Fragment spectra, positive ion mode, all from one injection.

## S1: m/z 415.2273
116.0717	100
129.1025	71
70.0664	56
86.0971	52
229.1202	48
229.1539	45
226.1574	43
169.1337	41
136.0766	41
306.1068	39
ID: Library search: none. Formula: undetermined. Small ions: 136.0766 C8H10NO+, 116.0717 C5H10NO2+, 86.0971 C5H12N+. Retention time: 2.6 min.

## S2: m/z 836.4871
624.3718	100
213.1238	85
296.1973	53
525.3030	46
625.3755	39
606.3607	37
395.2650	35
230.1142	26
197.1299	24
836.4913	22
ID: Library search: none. Formula: undetermined. Retention time: 2.9 min.

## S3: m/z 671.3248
455.2513	100
456.2539	28
358.1980	24	C16H28N3O6+
324.1563	10	C15H22N3O5+
227.1031	10	C10H15N2O4+
296.1252	7	C13H18N3O5+
342.1666	7	C15H24N3O6+
70.0661	5	C4H8N+
359.2015	5
243.1351	5
ID: Likely formula C29H46N6O12 ([M+H]+, ion C29H47N6O12+). Likely class: Polypeptides. A better scan would help confirm this. (p = 0.91). Retention time: 2.7 min.

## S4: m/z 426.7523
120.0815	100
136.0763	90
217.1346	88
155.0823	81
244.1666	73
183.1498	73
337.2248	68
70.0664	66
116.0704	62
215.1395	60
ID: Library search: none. Formula: undetermined. Small ions: 155.0823 C7H11N2O2+, 120.0815 C8H10N+, 116.0704 C5H10NO2+. Retention time: 2.8 min.

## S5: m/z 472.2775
302.1721	100	C13H24N3O5+
263.1389	75
129.1031	68	C6H13N2O+
171.0777	67	C7H11N2O3+
155.0818	65	C7H11N2O2+
86.0973	63	C5H12N+
127.0875	59	C6H11N2O+
70.0666	48
116.0714	42	C5H10NO2+
143.0829	40	C6H11N2O2+
ID: Likely formula C21H37N5O7 ([M+H]+, ion C21H38N5O7+). Likely class: Carboxylic acids and derivatives. (p = 0.89). Retention time: 2.9 min.

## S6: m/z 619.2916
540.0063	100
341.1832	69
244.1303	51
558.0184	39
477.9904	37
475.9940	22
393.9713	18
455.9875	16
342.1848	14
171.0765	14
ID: Likely formula C29H42N6O7S ([M+H]+, ion C29H43N6O7S+). Much of the strong signal is not assigned to this ion. Retention time: 2.8 min.

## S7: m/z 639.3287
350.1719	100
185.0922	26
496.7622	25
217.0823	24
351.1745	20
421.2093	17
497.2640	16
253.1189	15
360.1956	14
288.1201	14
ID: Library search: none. Formula: undetermined. Retention time: 2.7 min.

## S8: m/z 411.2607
153.1024	100	C8H13N2O+
215.1404	55	C10H19N2O3+
169.1337	47	C9H17N2O+
197.1289	36	C10H17N2O2+
298.1781	36	C14H24N3O4+
70.0660	34	C4H8N+
181.0979	30	C9H13N2O2+
129.1034	20	C6H13N2O+
120.0809	20	C8H10N+
86.0972	20	C5H12N+
ID: Likely formula C20H34N4O5 ([M+H]+, ion C20H35N4O5+). (p = 0.88). Retention time: 2.7 min.

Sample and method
Organism or sample type: Bacteroides vulgatus
Instrument: impact HD
Extract: methanol-water (1:1)
Material: bacterial culture
Strain: ATCC 8482
Treatment: reference chemical compound mix
Medium: diluted BHI
Setting: anaerobic
Time: 48 h
Dataset: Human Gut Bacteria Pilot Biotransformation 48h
